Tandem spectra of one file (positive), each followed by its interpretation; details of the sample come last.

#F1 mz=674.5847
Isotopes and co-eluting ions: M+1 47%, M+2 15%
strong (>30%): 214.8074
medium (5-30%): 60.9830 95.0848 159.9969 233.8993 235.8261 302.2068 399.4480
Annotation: Composition C41H81KNO3+; not identified further. Another ion of the same compound would help confirm this. Much of the strong signal is not assigned to this ion. Observed at 12.7 min.

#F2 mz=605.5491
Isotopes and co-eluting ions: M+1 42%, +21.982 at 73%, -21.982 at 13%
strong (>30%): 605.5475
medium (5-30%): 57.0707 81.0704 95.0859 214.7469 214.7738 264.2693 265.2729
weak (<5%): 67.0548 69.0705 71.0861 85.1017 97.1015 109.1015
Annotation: By mass alone: 95.0859 C7H11+, 81.0704 C6H9+, 57.0707 C4H9+. Observed at 12.7 min.

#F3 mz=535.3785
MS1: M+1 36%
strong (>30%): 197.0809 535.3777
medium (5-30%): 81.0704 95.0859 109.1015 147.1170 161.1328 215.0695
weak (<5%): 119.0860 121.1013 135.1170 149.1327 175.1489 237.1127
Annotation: Fragment formulas: 197.0809 C10H13O4+, 161.1328 C12H17+, 147.1170 C11H15+, 109.1015 C8H13+, 95.0859 C7H11+, 81.0704 C6H9+. Best ion formula, uncertain: C35H51O4+. Observed at 12.9 min.

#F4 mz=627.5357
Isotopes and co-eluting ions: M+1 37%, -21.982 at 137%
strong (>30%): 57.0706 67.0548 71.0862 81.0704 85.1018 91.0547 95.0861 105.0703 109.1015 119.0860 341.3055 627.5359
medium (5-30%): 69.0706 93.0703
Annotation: Assigned ions: 341.3055 C21H41O3+, 95.0861 C7H11+, 71.0862 C5H11+, 57.0706 C4H9+. Best ion formula, uncertain: C41H71O4+. Observed at 12.7 min.

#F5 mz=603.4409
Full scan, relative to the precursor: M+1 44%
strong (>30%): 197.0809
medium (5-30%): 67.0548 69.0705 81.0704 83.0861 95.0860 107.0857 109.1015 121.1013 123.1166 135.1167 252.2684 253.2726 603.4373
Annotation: Fragments: 197.0809 C10H13O4+, 95.0860 C7H11+. Best ion formula, uncertain: C40H59O4+. Observed at 12.9 min.

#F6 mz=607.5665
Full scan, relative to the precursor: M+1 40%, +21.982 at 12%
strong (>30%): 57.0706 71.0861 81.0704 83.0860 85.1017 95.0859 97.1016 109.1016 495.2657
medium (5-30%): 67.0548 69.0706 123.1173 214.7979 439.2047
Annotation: Fragments: 109.1016 C8H13+, 95.0859 C7H11+, 85.1017 C6H13+, 81.0704 C6H9+, 71.0861 C5H11+, 57.0706 C4H9+. C39H75O4+; most likely C39H76O5 as [M+H-H2O]+. No structure assigned. Class: Glycerolipids. Observed at 12.7 min.

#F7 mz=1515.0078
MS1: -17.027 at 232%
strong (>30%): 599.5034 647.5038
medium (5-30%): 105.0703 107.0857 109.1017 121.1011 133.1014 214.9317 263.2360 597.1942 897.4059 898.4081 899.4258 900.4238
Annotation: Peaks explained: 133.1014 C10H13+, 121.1011 C9H13+, 109.1017 C8H13+, 107.0857 C8H11+. Best ion formula, uncertain: C85H146NO17P2+. Much of the strong signal is not assigned to this ion. Observed at 13.1 min.

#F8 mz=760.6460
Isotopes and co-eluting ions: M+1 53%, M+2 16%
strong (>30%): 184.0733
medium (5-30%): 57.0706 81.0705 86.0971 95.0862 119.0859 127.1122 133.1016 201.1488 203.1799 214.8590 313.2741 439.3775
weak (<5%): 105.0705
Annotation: By mass alone: 127.1122 C8H15O+, 81.0705 C6H9+, 57.0706 C4H9+. Observed at 12.7 min.

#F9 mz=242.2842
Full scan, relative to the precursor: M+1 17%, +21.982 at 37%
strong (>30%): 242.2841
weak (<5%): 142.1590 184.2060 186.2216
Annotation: Precursor loses C4H8 to 186.2216. [M]+ of C16H36N; probably Tetrabutylammonium, CCCC[N+](CCCC)(CCCC)CCCC or a near isomer. Class: Organonitrogen compounds. Observed at 13.1 min.
Candidates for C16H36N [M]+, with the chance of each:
  Tetrabutylammonium, CCCC[N+](CCCC)(CCCC)CCCC 48%
  other 52%

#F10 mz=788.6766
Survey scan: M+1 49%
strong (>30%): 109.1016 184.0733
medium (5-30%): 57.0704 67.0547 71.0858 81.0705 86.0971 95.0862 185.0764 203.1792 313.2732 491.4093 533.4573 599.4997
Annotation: By mass alone: 109.1016 C8H13+, 95.0862 C7H11+, 81.0705 C6H9+. Observed at 12.9 min.

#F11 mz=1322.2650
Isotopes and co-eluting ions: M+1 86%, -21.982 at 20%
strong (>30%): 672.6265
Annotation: Composition C84H166N2NaO6+; not identified further. Another ion of the same compound would help confirm this. Much of the strong signal is not assigned to this ion. Observed at 12.9 min.

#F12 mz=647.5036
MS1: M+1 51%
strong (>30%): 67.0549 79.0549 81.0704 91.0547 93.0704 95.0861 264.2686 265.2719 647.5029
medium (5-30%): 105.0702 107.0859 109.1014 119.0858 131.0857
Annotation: Best ion formula, uncertain: C43H67O4+. This scan alone may not settle the call. Observed at 13.1 min.

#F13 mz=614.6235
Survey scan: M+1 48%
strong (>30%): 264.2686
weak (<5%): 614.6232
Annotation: Probably Cer 42:1;O2, C42H83NO3, as [M+H-2H2O]+. Observed at 12.9 min.

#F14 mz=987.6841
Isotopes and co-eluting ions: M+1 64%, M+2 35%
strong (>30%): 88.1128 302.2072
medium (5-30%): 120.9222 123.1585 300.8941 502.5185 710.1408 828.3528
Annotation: Composition C63H96KO6+; not identified further. Another ion of the same compound would help confirm this. Much of the strong signal is not assigned to this ion. Observed at 13.0 min.

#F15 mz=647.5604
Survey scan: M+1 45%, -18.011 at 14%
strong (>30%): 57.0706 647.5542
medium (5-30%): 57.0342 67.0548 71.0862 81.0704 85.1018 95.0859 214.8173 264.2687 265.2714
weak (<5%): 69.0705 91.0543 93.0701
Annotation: By mass alone: 85.1018 C6H13+, 71.0862 C5H11+, 57.0706 C4H9+. Observed at 12.7 min.

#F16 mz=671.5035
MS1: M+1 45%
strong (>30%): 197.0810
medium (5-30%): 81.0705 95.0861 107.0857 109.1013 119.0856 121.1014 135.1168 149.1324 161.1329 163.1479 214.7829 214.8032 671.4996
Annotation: Ranked ion formulas (unconfirmed): C45H67O4+, score 0.64. Top candidate: [M+H]+ of C45H66O4. If C45H67O4+: peaks explained: 197.0810 C10H13O4+, 95.0861 C7H11+. Observed at 12.9 min.

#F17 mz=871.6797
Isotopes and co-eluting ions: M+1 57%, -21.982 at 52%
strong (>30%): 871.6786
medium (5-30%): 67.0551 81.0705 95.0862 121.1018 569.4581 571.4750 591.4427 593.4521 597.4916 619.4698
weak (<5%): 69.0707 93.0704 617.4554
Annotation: Fragment formulas: 619.4698 C39H64NaO4+, 81.0705 C6H9+. Best ion formula, uncertain: C55H92NaO6+. Observed at 13.1 min.

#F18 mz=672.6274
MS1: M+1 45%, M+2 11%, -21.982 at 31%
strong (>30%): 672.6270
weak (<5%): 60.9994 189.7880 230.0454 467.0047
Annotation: Composition C42H83NNaO3+; not identified further. Another ion of the same compound would help confirm this. Observed at 12.8 min.

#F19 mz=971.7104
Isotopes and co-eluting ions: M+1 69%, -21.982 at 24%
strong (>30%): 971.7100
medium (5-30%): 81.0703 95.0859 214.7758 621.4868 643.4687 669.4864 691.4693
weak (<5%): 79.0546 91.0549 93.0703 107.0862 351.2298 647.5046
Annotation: Assigned ions: 691.4693 C45H64NaO4+, 669.4864 C43H66NaO4+, 95.0859 C7H11+, 81.0703 C6H9+. Composition C63H96NaO6+; not identified further. Class: Glycerolipids. Observed at 13.0 min.

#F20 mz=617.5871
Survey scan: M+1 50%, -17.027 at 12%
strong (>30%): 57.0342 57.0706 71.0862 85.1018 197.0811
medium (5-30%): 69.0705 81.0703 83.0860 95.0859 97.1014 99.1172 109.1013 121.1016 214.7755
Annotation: Ranked ion formulas (unconfirmed): C41H77O3+, score 0.76. Top candidate: [M+H]+ of C41H76O3. If C41H77O3+: peaks explained: 71.0862 C5H11+, 57.0706 C4H9+. Observed at 12.8 min.

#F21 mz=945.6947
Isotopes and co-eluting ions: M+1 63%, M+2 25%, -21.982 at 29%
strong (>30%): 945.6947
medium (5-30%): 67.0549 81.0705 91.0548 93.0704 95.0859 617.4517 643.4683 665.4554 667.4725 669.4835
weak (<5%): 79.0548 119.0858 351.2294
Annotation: Best ion formula, uncertain: C61H94NaO6+. Class: Glycerolipids. Observed at 12.9 min.

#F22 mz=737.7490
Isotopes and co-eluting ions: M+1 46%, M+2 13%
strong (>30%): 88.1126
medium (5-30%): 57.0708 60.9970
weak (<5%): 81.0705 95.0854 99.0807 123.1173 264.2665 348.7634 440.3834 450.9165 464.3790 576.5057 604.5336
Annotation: Ranked ion formulas (unconfirmed): C47H97N2O3+, score 0.78. Top candidate: [M+H]+ of C47H96N2O3. If C47H97N2O3+: fragments: 95.0854 C7H11+, 88.1126 C5H14N+, 81.0705 C6H9+, 57.0708 C4H9+. Observed at 12.9 min.

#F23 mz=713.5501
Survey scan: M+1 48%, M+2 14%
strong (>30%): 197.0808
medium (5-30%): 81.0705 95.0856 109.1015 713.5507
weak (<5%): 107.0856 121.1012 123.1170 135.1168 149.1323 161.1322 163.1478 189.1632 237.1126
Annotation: Fragment formulas: 197.0808 C10H13O4+, 149.1323 C11H17+, 135.1168 C10H15+, 109.1015 C8H13+, 95.0856 C7H11+, 81.0705 C6H9+. Best ion formula, uncertain: C48H73O4+. Observed at 12.9 min.

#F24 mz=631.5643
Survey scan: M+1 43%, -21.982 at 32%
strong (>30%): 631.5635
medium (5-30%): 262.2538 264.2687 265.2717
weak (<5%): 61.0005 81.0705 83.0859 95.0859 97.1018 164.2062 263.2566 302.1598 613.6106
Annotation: By mass alone: 95.0859 C7H11+, 83.0859 C6H11+, 81.0705 C6H9+. Observed at 12.7 min.

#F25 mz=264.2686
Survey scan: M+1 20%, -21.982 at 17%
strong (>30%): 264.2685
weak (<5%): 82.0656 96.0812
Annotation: Main product ions: 96.0812 C6H10N+, 82.0656 C5H8N+. Composition C18H34N+; not identified further. Observed at 12.9 min.

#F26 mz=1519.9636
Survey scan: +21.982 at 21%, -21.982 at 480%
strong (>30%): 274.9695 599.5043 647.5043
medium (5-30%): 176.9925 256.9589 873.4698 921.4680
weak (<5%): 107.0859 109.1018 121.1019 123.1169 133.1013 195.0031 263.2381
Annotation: Fragments: 274.9695 C3H10NaO9P2+, 256.9589 C3H8NaO8P2+, 176.9925 C3H7NaO5P+. Probably CL 76:12, C85H142O17P2, as [M+Na]+. Observed at 13.1 min.

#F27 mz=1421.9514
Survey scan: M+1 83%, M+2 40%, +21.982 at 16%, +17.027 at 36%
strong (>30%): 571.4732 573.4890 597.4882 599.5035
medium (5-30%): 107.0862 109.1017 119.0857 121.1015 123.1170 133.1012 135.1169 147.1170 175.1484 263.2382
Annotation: Fragment formulas: 135.1169 C10H15+, 121.1015 C9H13+, 109.1017 C8H13+. Composition C79H139O17P2+; not identified further. Much of the strong signal is not assigned to this ion. Observed at 13.0 min.

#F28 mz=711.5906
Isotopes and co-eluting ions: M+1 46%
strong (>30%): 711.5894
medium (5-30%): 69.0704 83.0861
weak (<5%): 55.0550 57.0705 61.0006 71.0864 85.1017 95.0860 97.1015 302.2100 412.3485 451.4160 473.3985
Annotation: By mass alone: 97.1015 C7H13+, 83.0861 C6H11+, 69.0704 C5H9+. Ranked ion formulas (unconfirmed): C46H79O5+, score 0.36; C41H79N2O7+, score 0.12. Observed at 12.8 min.

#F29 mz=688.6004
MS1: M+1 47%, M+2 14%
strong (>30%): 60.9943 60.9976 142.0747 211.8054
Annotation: Composition C42H83KNO3+; not identified further. Another ion of the same compound would help confirm this. Much of the strong signal is not assigned to this ion. Observed at 12.9 min.

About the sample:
Source: Mus musculus
MS platform: Thermo Q Exactive HF-X Orbitrap
Preparation in this study: Flash-frozen liver crushed, extracted with water/methanol/MTBE with EquiSplash internal standard, reconstituted in IPA; RP C18 BEH LC, positive/negative switching, top 5 DDA on Q Exactive.
This injection: extract: water/methanol/MTBE liquid-liquid partition; genotype: wild type; material: liver; method: reversed phase C18 lipidomics, positive/negative switching; strain: C57BL/6J
Study: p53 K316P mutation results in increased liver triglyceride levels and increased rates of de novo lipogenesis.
